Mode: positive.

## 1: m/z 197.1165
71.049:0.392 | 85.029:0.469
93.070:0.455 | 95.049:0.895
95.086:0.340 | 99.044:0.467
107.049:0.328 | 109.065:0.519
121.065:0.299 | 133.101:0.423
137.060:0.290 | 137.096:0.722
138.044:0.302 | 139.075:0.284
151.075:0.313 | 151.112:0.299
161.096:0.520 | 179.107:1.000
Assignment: Likely formula C11H16O3 ([M+H]+, ion C11H17O3+). tR 1.6 min.
Annotated peaks: 71.049 = C4H7O+; 85.029 = C4H5O2+; 93.070 = C7H9+; 95.049 = C6H7O+; 95.086 = C7H11+; 99.044 = C5H7O2+; 107.049 = C7H7O+; 109.065 = C7H9O+; 121.065 = C8H9O+; 137.060 = C8H9O2+; 137.096 = C9H13O+; 139.075 = C8H11O2+; 151.075 = C9H11O2+; 151.112 = C10H15O+; 161.096 = C11H13O+; 179.107 = C11H15O2+

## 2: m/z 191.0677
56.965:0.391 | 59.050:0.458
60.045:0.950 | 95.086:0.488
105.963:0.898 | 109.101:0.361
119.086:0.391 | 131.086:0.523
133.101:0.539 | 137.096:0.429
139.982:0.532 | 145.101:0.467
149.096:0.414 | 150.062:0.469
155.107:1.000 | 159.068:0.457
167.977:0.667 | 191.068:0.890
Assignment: Best ion formula, uncertain: C9H12NaO3+. A better scan would help confirm this. Much of the strong signal is not assigned to this ion. tR 1.6 min.

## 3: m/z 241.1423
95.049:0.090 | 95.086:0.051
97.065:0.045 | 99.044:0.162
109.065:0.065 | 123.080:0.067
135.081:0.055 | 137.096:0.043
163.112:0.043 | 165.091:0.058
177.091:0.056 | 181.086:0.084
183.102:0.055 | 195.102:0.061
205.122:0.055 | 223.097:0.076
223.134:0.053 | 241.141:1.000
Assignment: Candidate ion formulas, none certain: C13H21O4+ 0.77. The first would be C13H20O4 as [M+H]+. Under C13H21O4+: fragments: 223.134 C13H19O3+, 205.122 C13H17O2+, 195.102 C11H15O3+, 183.102 C10H15O3+, 181.086 C10H13O3+, 177.091 C11H13O2+, 165.091 C10H13O2+, 163.112 C11H15O+, 137.096 C9H13O+, 109.065 C7H9O+, 99.044 C5H7O2+, 97.065 C6H9O+, 95.086 C7H11+, 95.049 C6H7O+. Neutral losses: 2 H2O to 205.122, C2H6O to 195.102, C6H10O4 to 95.086. tR 1.6 min.

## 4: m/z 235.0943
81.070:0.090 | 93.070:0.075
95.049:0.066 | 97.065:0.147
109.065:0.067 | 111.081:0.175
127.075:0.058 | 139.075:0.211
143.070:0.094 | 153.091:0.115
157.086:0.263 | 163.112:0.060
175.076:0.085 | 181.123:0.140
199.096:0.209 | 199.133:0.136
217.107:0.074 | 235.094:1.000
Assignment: Best ion formula, uncertain: C11H16NaO4+. tR 1.7 min.
Annotated peaks: 81.070 = C6H9+; 93.070 = C7H9+; 95.049 = C6H7O+; 97.065 = C6H9O+; 109.065 = C7H9O+; 111.081 = C7H11O+; 127.075 = C7H11O2+; 139.075 = C8H11O2+; 143.070 = C7H11O3+; 157.086 = C8H13O3+; 175.076 = C11H11O2+; 199.096 = C10H15O4+; 235.094 = precursor

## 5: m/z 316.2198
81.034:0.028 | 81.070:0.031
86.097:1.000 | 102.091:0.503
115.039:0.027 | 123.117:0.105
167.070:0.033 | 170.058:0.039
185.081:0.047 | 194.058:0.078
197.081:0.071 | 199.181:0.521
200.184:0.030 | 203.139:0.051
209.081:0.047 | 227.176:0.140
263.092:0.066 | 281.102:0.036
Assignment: By mass alone: 86.097 C5H12N+. Possible markers: 86.097 (leucine or isoleucine immonium). tR 1.7 min.

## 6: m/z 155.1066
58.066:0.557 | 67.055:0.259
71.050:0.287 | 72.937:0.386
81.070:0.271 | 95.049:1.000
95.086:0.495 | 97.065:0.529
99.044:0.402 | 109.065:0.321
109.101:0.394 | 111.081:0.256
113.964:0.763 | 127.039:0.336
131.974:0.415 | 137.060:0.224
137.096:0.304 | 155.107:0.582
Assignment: Likely formula C9H14O2 ([M+H]+, ion C9H15O2+). tR 1.7 min.
Annotated peaks: 67.055 = C5H7+; 71.050 = C4H7O+; 81.070 = C6H9+; 95.049 = C6H7O+; 95.086 = C7H11+; 97.065 = C6H9O+; 99.044 = C5H7O2+; 109.065 = C7H9O+; 109.101 = C8H13+; 111.081 = C7H11O+; 137.096 = C9H13O+; 155.107 = precursor

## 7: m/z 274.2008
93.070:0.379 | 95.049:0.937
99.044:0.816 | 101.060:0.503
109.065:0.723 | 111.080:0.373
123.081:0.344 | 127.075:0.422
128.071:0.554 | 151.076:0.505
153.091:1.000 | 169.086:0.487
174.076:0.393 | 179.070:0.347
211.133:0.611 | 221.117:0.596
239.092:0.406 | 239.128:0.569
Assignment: Best ion formula, uncertain: C14H28NO4+. A better scan would help confirm this. tR 1.7 min.
Annotated peaks: 93.070 = C7H9+; 95.049 = C6H7O+; 99.044 = C5H7O2+; 101.060 = C5H9O2+; 109.065 = C7H9O+; 111.080 = C7H11O+; 127.075 = C7H11O2+; 128.071 = C6H10NO2+; 174.076 = C7H12NO4+; 211.133 = C12H19O3+

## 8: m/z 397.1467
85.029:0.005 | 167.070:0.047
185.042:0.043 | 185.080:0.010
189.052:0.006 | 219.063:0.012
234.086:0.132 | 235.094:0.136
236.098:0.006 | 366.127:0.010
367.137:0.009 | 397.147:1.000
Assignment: [M+Na]+ of C17H26O9; a weak lead is Dihydrosyringin, COc1cc(CCCO)cc(OC)c1OC1OC(CO)C(O)C(O)C1O or something close to it. Likely class: Organooxygen compounds. tR 1.7 min.
Annotated peaks: 167.070 = C9H11O3+; 185.042 = C6H10NaO5+; 185.080 = C9H13O4+; 189.052 = C9H10NaO3+; 219.063 = C10H12NaO4+; 234.086 = C11H15NaO4+•; 235.094 = C11H16NaO4+; 367.137 = C16H24NaO8+; 397.147 = precursor
Ranked candidates for C17H26O9 [M+Na]+: Dihydrosyringin, COc1cc(CCCO)cc(OC)c1OC1OC(CO)C(O)C(O)C1O 53%; something else 47%

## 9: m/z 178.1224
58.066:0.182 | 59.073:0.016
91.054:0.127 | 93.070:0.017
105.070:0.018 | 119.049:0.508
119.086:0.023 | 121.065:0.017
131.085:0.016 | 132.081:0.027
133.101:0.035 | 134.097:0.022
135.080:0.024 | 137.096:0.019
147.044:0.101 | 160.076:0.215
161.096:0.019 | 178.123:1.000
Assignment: Likely formula C11H16NO ([M]+, ion C11H16NO+). tR 1.7 min.
Annotated peaks: 58.066 = C3H8N+; 91.054 = C7H7+; 119.049 = C8H7O+; 119.086 = C9H11+; 132.081 = C9H10N+; 134.097 = C9H12N+; 178.123 = precursor
Ranked candidates for C11H16NO [M]+: (2-formylphenyl)methyl-trimethylazanium, C[N+](C)(C)Cc1ccccc1C=O 19%; (3-formylphenyl)methyl-trimethylazanium, C[N+](C)(C)Cc1cccc(C=O)c1 5%; trimethyl(phenacyl)azanium, C[N+](C)(C)CC(=O)c1ccccc1 3%; something else 73%

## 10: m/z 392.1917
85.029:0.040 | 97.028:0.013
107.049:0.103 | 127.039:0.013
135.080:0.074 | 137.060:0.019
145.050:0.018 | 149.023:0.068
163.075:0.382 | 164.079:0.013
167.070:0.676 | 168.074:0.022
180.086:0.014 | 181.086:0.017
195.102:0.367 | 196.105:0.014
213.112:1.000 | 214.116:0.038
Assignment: [M+NH4]+ of C17H26O9; a weak lead is Dihydrosyringin, COc1cc(CCCO)cc(OC)c1OC1OC(CO)C(O)C(O)C1O or something close to it. Likely class: Organooxygen compounds. tR 1.7 min.
Annotated peaks: 107.049 = C7H7O+; 149.023 = C8H5O3+; 163.075 = C10H11O2+; 167.070 = C9H11O3+; 195.102 = C11H15O3+; 213.112 = C11H17O4+
Ranked candidates for C17H26O9 [M+NH4]+: Dihydrosyringin, COc1cc(CCCO)cc(OC)c1OC1OC(CO)C(O)C(O)C1O 62%; something else 38%

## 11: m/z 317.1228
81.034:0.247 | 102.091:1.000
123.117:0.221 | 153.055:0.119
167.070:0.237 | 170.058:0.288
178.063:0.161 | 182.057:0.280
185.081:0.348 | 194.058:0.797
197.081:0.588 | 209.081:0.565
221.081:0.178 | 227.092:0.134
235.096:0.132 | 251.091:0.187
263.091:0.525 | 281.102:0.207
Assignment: Likely formula C14H20O8 ([M+H]+, ion C14H21O8+). tR 1.7 min.
Annotated peaks: 81.034 = C5H5O+; 123.117 = C9H15+; 153.055 = C8H9O3+; 167.070 = C9H11O3+; 170.058 = C8H10O4+•; 178.063 = C10H10O3+•; 182.057 = C9H10O4+•; 185.081 = C9H13O4+; 194.058 = C10H10O4+•; 197.081 = C10H13O4+; 209.081 = C11H13O4+; 221.081 = C12H13O4+; 227.092 = C11H15O5+; 235.096 = C13H15O4+; 251.091 = C13H15O5+; 263.091 = C14H15O5+; 281.102 = C14H17O6+

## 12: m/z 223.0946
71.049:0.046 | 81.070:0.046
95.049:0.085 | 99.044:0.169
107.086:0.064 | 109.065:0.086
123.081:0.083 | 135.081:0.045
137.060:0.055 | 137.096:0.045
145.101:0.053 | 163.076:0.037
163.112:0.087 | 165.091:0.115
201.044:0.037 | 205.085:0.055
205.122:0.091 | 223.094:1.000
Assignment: Best ion formula, uncertain: C10H16NaO4+. tR 1.7 min.
Annotated peaks: 71.049 = C4H7O+; 81.070 = C6H9+; 95.049 = C6H7O+; 99.044 = C5H7O2+; 107.086 = C8H11+; 109.065 = C7H9O+; 137.060 = C8H9O2+; 137.096 = C9H13O+; 163.076 = C10H11O2+; 165.091 = C10H13O2+; 223.094 = precursor

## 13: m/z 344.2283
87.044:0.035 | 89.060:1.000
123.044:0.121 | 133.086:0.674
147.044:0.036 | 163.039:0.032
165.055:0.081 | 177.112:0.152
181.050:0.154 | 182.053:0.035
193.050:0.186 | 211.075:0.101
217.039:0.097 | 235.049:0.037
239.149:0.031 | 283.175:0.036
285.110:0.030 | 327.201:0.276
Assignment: Likely heptaethylene glycol, OCCOCCOCCOCCOCCOCCOCCO (C14H30O8, [M+NH4]+). tR 1.7 min.
Annotated peaks: 89.060 = C4H9O2+ (*CCOCCO); 123.044 = C7H7O2+; 165.055 = C9H9O3+; 177.112 = C8H17O4+ (*CCOCCOCCOCCO); 327.201 = C14H31O8+
Ranked candidates for C14H30O8 [M+NH4]+: heptaethylene glycol, OCCOCCOCCOCCOCCOCCOCCO 80%; something else 20%

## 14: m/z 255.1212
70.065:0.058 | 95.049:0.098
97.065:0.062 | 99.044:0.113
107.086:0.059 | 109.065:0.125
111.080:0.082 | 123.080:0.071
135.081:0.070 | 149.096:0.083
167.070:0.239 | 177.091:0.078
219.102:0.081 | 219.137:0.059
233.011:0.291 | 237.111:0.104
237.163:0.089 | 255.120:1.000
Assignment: Neutral losses: H2O to 237.111. By mass alone: 107.086 C8H11+, 70.065 C4H8N+. Possible markers: 70.065 (proline immonium). tR 1.7 min.

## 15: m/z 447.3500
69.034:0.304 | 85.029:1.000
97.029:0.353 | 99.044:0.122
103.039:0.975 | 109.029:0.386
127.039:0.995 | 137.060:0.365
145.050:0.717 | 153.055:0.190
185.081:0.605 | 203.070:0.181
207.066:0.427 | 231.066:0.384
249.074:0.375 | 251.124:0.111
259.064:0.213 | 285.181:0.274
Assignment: Candidate ion formulas, none certain: C25H51O4S+ 0.23. By mass alone: 153.055 C8H9O3+, 127.039 C6H7O3+, 103.039 C4H7O3+, 99.044 C5H7O2+, 97.029 C5H5O2+, 85.029 C4H5O2+, 69.034 C4H5O+. tR 1.8 min.

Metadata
Sample origin: Homo sapiens
Mass spectrometer: Q Exactive
Study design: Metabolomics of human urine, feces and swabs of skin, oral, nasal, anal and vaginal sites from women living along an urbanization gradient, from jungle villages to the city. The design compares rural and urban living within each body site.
Clinical group: healthy
Material: oral cavity
Method: C18 positive ESI, Q Exactive
Extract: ethanol-water (9:1)
Title: Amerindians UrbanizationGradient
Accession: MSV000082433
